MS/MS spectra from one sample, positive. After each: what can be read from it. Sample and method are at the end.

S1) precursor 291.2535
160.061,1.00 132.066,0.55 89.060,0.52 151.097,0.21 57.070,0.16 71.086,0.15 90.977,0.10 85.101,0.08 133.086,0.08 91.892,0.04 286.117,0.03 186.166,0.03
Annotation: The ion is C16H35O4+. Much of the strong signal is not assigned to this ion. Eluted at 6.4 min.

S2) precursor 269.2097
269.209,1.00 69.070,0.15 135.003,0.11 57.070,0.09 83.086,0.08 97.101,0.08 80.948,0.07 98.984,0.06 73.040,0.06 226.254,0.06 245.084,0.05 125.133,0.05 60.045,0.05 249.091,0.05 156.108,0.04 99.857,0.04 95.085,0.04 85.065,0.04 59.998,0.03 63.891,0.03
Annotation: Ion formula probably C14H30NaO3+. Another ion of the same compound would help confirm this. Eluted at 6.4 min.

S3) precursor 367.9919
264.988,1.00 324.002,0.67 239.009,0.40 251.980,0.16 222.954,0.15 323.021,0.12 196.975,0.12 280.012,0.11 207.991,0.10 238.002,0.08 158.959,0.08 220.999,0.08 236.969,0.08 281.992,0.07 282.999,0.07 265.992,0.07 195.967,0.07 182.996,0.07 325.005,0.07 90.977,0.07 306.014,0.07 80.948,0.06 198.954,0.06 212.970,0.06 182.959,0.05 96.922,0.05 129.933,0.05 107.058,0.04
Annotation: Likely metal adduct ion. (p = 0.78). Eluted at 6.4 min.

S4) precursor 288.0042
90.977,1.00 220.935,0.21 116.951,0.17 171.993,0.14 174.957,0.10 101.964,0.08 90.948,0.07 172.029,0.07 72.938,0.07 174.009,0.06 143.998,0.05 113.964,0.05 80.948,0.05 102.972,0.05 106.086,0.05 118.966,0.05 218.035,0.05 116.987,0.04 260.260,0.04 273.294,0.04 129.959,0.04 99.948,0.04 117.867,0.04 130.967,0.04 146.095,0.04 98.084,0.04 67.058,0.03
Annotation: Likely inorganic or metal-containing ion. (p = 0.80). Eluted at 6.5 min.

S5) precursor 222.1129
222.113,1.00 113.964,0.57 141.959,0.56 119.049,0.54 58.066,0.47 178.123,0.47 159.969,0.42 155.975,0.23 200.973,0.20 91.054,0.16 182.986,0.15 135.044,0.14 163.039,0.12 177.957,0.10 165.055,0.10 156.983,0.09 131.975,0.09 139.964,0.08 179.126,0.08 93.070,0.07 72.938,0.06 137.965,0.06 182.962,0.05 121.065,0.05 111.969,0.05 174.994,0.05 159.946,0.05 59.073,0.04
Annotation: Ion formula probably C12H16NO3+. Eluted at 6.5 min.

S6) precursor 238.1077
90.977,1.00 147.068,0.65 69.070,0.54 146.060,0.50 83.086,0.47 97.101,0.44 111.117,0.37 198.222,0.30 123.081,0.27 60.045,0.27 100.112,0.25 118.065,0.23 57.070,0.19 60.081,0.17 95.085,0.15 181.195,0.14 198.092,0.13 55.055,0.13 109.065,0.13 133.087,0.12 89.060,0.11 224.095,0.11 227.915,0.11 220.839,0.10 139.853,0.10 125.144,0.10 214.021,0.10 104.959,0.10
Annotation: Ion formula probably C12H16NO4+. This spectrum alone may not be enough to confirm it. (p = 0.73). Eluted at 6.5 min.
Fragment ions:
- 55.055 = C4H7+ loss of C8H9NO4
- 57.070 = C4H9+ loss of C8H7NO4
- 60.045 = C2H6NO+ loss of C10H10O3
- 60.081 = C3H10N+ loss of C9H6O4
- 69.070 = C5H9+ loss of C7H7NO4
- 83.086 = C6H11+ loss of C6H5NO4
- 89.060 = C4H9O2+ loss of C8H7NO2
- 95.085 = C7H11+ loss of C5H5NO4
- 97.101 = C7H13+ loss of C5H3NO4
- 109.065 = C7H9O+ loss of C5H7NO3
- 118.065 = C8H8N+ loss of C4H8O4
- 123.081 = C8H11O+ loss of C4H5NO3
- 133.087 = C6H13O3+ loss of C6H3NO
- 146.060 = C9H8NO+ loss of C3H8O3
- 147.068 = C9H9NO+•

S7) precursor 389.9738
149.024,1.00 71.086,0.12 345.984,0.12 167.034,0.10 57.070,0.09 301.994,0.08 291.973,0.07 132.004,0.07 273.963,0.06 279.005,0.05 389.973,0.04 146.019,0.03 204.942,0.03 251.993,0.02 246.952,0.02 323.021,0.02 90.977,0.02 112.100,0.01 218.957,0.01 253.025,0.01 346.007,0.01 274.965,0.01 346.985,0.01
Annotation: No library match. No formula scored well. Losses from the precursor: CO2 to 345.984. Small ions: 71.086 C5H11+, 57.070 C4H9+. Eluted at 6.5 min.

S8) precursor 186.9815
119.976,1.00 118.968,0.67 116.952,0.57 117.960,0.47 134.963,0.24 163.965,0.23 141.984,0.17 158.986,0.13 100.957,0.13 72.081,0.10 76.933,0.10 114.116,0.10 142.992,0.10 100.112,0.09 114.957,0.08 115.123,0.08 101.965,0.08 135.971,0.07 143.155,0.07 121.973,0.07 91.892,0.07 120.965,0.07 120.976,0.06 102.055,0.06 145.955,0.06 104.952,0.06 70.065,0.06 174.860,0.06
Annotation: Likely inorganic or metal-containing ion. (p = 0.80). Eluted at 6.5 min.

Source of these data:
Organism or sample type: Rattus norvegicus
MS platform: Q Exactive
This injection: sex: female; time: baseline
Title: Nicotine Feeding Response Metabolomics
Keywords: nicotine, untargetted metabolomics
